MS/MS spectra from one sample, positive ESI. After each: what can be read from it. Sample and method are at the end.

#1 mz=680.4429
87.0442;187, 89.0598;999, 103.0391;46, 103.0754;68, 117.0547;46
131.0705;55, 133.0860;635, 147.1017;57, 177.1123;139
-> Likely formula C30H62O15 ([M+NH4]+, ion C30H66NO15+). Class: Organooxygen compounds. Observed at 5.2 min.
Ranked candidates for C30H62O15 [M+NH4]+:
  CCOCCOCCOCCOCCOCCOCCOCCOCCOCCOCCOCCOCCOCCOCCO (0.43)
  OCCOCCOCCOCCOCCOCCOCCCCOCCOCCOCCOCCOCCOCCOCCO (0.17)
  none of these (0.40)
Peaks:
  87.0442: C4H7O2+
  89.0598: C4H9O2+
  103.0391: C4H7O3+
  103.0754: C5H11O2+
  117.0547: C5H9O3+
  131.0705: C6H11O3+
  133.0860: C6H13O3+
  147.1017: C7H15O3+
  177.1123: C8H17O4+

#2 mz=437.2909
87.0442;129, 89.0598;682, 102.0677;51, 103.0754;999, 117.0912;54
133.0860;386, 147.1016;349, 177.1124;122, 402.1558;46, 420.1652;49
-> By mass alone: 147.1016 C7H15O3+, 133.0860 C6H13O3+, 117.0912 C6H13O2+, 103.0754 C5H11O2+, 89.0598 C4H9O2+, 87.0442 C4H7O2+. Formula candidates: C25H41O6+, score 0.22. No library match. Observed at 5.8 min.

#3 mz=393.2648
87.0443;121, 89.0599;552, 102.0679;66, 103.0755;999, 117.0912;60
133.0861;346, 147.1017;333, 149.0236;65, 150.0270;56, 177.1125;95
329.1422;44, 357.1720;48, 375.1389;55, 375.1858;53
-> By mass alone: 147.1017 C7H15O3+, 133.0861 C6H13O3+, 117.0912 C6H13O2+, 103.0755 C5H11O2+, 89.0599 C4H9O2+, 87.0443 C4H7O2+. Formula candidates: C23H37O5+, score 0.31. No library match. Observed at 5.6 min.

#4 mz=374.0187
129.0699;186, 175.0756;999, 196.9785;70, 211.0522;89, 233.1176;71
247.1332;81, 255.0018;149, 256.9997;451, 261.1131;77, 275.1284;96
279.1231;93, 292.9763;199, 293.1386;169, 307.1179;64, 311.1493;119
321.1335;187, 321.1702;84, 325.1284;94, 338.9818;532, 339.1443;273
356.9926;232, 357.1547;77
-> Mass differences fit NH3 to 356.9926, H2O + NH3 to 338.9818. By mass alone: 129.0699 C10H9+. Formula: undetermined. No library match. Observed at 5.6 min.

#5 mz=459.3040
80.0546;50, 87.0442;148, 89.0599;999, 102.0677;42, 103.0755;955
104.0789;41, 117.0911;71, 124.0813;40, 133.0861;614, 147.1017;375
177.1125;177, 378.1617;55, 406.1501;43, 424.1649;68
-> By mass alone: 147.1017 C7H15O3+, 133.0861 C6H13O3+, 117.0911 C6H13O2+, 103.0755 C5H11O2+, 89.0599 C4H9O2+, 87.0442 C4H7O2+. Formula: undetermined. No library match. Observed at 5.9 min.

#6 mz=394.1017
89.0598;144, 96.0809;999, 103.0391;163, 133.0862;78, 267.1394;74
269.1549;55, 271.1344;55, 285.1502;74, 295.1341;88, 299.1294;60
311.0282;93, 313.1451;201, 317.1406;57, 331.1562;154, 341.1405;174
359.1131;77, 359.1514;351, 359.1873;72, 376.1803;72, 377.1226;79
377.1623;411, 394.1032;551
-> By mass alone: 133.0862 C6H13O3+, 103.0391 C4H7O3+, 96.0809 C6H10N+, 89.0598 C4H9O2+. Formula: undetermined. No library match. Observed at 5.2 min.

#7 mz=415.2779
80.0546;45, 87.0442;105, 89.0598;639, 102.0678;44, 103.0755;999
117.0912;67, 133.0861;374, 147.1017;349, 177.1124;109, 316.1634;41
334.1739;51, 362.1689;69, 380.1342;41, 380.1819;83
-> By mass alone: 147.1017 C7H15O3+, 133.0861 C6H13O3+, 117.0912 C6H13O2+, 103.0755 C5H11O2+, 89.0598 C4H9O2+, 87.0442 C4H7O2+. Formula: undetermined. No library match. Observed at 5.7 min.

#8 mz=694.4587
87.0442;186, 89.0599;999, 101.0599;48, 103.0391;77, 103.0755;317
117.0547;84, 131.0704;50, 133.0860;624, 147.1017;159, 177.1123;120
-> Likely formula C31H64O15 ([M+NH4]+, ion C31H68NO15+). Class: Organooxygen compounds. Observed at 5.6 min.
Peaks:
  87.0442: C4H7O2+
  89.0599: C4H9O2+
  101.0599: C5H9O2+
  103.0391: C4H7O3+
  103.0755: C5H11O2+
  117.0547: C5H9O3+
  131.0704: C6H11O3+
  133.0860: C6H13O3+
  147.1017: C7H15O3+
  177.1123: C8H17O4+

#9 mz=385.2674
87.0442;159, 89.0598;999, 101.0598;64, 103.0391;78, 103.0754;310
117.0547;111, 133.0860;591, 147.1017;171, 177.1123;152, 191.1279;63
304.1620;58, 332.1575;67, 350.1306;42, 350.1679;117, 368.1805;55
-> By mass alone: 147.1017 C7H15O3+, 133.0860 C6H13O3+, 117.0547 C5H9O3+, 103.0754 C5H11O2+, 103.0391 C4H7O3+, 101.0598 C5H9O2+, 89.0598 C4H9O2+, 87.0442 C4H7O2+. Formula: undetermined. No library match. Observed at 6.0 min.

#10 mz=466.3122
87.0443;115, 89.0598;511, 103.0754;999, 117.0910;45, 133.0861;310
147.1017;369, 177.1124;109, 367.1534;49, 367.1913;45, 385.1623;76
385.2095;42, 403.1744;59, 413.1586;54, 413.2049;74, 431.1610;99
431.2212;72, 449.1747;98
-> By mass alone: 147.1017 C7H15O3+, 133.0861 C6H13O3+, 103.0754 C5H11O2+, 89.0598 C4H9O2+, 87.0443 C4H7O2+. Formula candidates: C21H44N3O8+, score 0.44. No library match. Observed at 6.2 min.

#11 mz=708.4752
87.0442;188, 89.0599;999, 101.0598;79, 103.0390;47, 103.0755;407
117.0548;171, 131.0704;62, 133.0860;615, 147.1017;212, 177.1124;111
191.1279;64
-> Likely formula C32H66O15 ([M+NH4]+, ion C32H70NO15+). Class: Organooxygen compounds. Observed at 5.9 min.
Peaks:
  87.0442: C4H7O2+
  89.0599: C4H9O2+
  101.0598: C5H9O2+
  103.0390: C4H7O3+
  103.0755: C5H11O2+
  117.0548: C5H9O3+
  131.0704: C6H11O3+
  133.0860: C6H13O3+
  147.1017: C7H15O3+
  177.1124: C8H17O4+
  191.1279: C9H19O4+

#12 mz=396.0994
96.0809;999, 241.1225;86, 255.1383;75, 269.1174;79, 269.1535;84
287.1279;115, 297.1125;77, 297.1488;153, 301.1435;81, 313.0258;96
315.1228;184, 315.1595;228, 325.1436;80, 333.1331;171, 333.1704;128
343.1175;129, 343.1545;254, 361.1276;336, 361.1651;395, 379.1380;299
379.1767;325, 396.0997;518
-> By mass alone: 96.0809 C6H10N+. Formula: undetermined. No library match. Observed at 5.2 min.

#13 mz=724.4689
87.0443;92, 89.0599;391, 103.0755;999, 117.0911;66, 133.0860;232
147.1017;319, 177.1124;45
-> Tentatively COCCOCCOCCOCCOCCOCCOCCOCCOCCOCCOCCOCCOCCOCCOCCOC (C32H66O16, [M+NH4]+). Observed at 5.5 min.
Ranked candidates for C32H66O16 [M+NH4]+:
  COCCOCCOCCOCCOCCOCCOCCOCCOCCOCCOCCOCCOCCOCCOCCOC (0.66)
  none of these (0.34)
Peaks:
  87.0443: C4H7O2+
  89.0599: C4H9O2+
  103.0755: C5H11O2+
  117.0911: C6H13O2+
  133.0860: C6H13O3+
  147.1017: C7H15O3+
  177.1124: C8H17O4+

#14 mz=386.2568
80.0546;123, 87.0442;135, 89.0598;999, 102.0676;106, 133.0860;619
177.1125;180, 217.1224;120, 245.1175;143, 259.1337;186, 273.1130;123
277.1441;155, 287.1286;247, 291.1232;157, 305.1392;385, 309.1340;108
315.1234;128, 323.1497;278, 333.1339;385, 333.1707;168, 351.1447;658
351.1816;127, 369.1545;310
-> By mass alone: 133.0860 C6H13O3+, 89.0598 C4H9O2+, 87.0442 C4H7O2+. Formula: undetermined. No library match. Observed at 5.1 min.

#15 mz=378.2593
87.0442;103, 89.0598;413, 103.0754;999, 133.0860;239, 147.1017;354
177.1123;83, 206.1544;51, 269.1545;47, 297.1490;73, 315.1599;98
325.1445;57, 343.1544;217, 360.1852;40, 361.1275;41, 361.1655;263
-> By mass alone: 147.1017 C7H15O3+, 133.0860 C6H13O3+, 103.0754 C5H11O2+, 89.0598 C4H9O2+, 87.0442 C4H7O2+. Formula: undetermined. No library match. Observed at 5.9 min.

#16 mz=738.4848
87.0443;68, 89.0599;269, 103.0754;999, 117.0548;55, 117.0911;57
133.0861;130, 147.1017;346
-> By mass alone: 147.1017 C7H15O3+, 133.0861 C6H13O3+, 117.0911 C6H13O2+, 117.0548 C5H9O3+, 103.0754 C5H11O2+, 89.0599 C4H9O2+, 87.0443 C4H7O2+. Formula: undetermined. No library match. Observed at 5.9 min.

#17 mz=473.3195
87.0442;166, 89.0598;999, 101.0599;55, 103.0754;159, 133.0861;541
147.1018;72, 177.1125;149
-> By mass alone: 147.1018 C7H15O3+, 133.0861 C6H13O3+, 103.0754 C5H11O2+, 101.0599 C5H9O2+, 89.0598 C4H9O2+, 87.0442 C4H7O2+. Formula: undetermined. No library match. Observed at 6.3 min.

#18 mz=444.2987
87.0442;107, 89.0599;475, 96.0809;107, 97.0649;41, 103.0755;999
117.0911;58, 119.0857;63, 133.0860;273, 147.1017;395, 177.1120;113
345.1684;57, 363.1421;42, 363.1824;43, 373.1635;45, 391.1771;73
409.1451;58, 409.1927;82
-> By mass alone: 147.1017 C7H15O3+, 133.0860 C6H13O3+, 119.0857 C9H11+, 117.0911 C6H13O2+, 103.0755 C5H11O2+, 96.0809 C6H10N+, 89.0599 C4H9O2+, 87.0442 C4H7O2+. Formula: undetermined. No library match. Observed at 6.1 min.

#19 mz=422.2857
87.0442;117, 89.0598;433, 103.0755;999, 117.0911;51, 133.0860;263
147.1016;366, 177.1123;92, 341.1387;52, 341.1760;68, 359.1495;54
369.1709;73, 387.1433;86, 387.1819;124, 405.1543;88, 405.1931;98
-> By mass alone: 147.1016 C7H15O3+, 133.0860 C6H13O3+, 117.0911 C6H13O2+, 103.0755 C5H11O2+, 89.0598 C4H9O2+, 87.0442 C4H7O2+. Formula: undetermined. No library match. Observed at 6.0 min.

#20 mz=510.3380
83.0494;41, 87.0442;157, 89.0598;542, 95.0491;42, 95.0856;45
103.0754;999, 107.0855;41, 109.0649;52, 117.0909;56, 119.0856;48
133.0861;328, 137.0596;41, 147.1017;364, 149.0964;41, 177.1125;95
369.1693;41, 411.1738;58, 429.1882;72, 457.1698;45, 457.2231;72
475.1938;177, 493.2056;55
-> By mass alone: 147.1017 C7H15O3+, 133.0861 C6H13O3+, 117.0909 C6H13O2+, 109.0649 C7H9O+, 103.0754 C5H11O2+, 89.0598 C4H9O2+, 87.0442 C4H7O2+. Formula: undetermined. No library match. Observed at 6.3 min.

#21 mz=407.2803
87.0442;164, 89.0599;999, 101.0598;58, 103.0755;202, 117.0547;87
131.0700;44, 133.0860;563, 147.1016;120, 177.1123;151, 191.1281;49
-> By mass alone: 147.1016 C7H15O3+, 133.0860 C6H13O3+, 117.0547 C5H9O3+, 103.0755 C5H11O2+, 101.0598 C5H9O2+, 89.0599 C4H9O2+, 87.0442 C4H7O2+. Formula candidates: C24H39O5+, score 0.35. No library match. Observed at 6.1 min.

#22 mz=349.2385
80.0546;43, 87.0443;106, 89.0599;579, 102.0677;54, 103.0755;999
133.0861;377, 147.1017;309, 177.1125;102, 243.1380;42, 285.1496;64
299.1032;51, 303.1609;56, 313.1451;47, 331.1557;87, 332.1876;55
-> By mass alone: 147.1017 C7H15O3+, 133.0861 C6H13O3+, 103.0755 C5H11O2+, 89.0599 C4H9O2+, 87.0443 C4H7O2+. Formula: undetermined. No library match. Observed at 5.4 min.

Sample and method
Source given for the study: Ocean Environmental Samples
Acquired on: Q Exactive
Study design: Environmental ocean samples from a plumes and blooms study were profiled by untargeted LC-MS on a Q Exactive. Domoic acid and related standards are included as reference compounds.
Run details: method: Q Exactive LC-MS
Title: 220420 PlumesBlooms EnvMetabOrbi
